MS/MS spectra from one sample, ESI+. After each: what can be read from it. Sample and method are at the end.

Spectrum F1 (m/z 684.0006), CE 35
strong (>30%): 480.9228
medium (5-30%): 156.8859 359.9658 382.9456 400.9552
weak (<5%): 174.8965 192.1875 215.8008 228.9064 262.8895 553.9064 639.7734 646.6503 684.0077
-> Likely inorganic or metal-containing ion. Confidence 0.80. Observed at 6.1 min.

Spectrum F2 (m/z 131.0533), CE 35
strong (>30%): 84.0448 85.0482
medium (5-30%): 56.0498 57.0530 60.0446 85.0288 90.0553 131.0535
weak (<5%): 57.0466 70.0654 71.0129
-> C5H8NO3+; most likely C5H7NO3 as [M+H]+. No structure assigned. What was isolated is the M+1 isotope of that ion. Confidence 0.78. Observed at 6.1 min.

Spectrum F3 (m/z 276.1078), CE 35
strong (>30%): 57.0702 [C4H9+] 59.0495 [C3H7O+] 71.0859 [C5H11+] 138.0555 [C7H8NO2+]
medium (5-30%): 60.0528 72.0891 85.1015 [C6H13+] 86.1049 96.0447 [C5H6NO+] 101.0600 [C5H9O2+] 126.0553 [C6H8NO2+]
weak (<5%): 58.0735 98.0604 144.0660
-> Ion formula probably C11H18NO7+. Confidence 0.77. The spectrum may be mixed. Observed at 6.0 min.
Chance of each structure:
  0.24 CC(O)=NC1C2OCC(O2)C(O)C1OC(C)C(=O)O as [M+H]+
  0.21 N-Acetylmuramic Acid, CC(=O)NC1C(O)OC(CO)C(O)C1OC(C)C(=O)O as [M+H-H2O]+
  0.04 C=CC(=O)N(C(C)=O)C1C(O)OC(CO)C(O)C1O as [M+H]+
  0.51 other

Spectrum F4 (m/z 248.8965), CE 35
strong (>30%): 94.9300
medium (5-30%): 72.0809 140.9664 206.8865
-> Likely inorganic or metal-containing ion. Confidence 0.65. Observed at 6.0 min.

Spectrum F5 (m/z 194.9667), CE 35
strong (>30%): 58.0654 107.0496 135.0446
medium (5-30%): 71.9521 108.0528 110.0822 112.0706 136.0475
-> No confident match or formula. Observed at 6.0 min.

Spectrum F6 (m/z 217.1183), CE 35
strong (>30%): 70.0655 [C4H8N+]
medium (5-30%): 217.1188 [precursor]
-> Ion formula C9H17N2O4+; adduct and structure open. Class: Carboxylic acids and derivatives. This scan alone may not settle the call. Confidence 0.98. Observed at 6.1 min.
Chance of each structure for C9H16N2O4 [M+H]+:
  0.11 2,5-Bis(acetylamino)pentanoic acid, CC(=O)NCCCC(NC(C)=O)C(=O)O
  0.03 prolylthreonine, CC(O)C(NC(=O)C1CCCN1)C(=O)O
  0.86 other

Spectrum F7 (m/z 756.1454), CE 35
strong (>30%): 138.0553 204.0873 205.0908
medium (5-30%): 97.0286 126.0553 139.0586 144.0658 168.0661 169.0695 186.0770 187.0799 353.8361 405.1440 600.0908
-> Unknown. Observed at 6.1 min.

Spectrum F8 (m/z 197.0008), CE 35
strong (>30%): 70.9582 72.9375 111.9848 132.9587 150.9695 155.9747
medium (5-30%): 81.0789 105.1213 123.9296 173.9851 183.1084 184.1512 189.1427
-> Likely inorganic or metal-containing ion. Confidence 0.80. Observed at 6.0 min.

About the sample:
Source: Vibrio cholerae
Mass spectrometer: Thermo Fusion Orbitrap
Method: hilic pos
Material: bacterial cells
Strain: N16961 background
Study: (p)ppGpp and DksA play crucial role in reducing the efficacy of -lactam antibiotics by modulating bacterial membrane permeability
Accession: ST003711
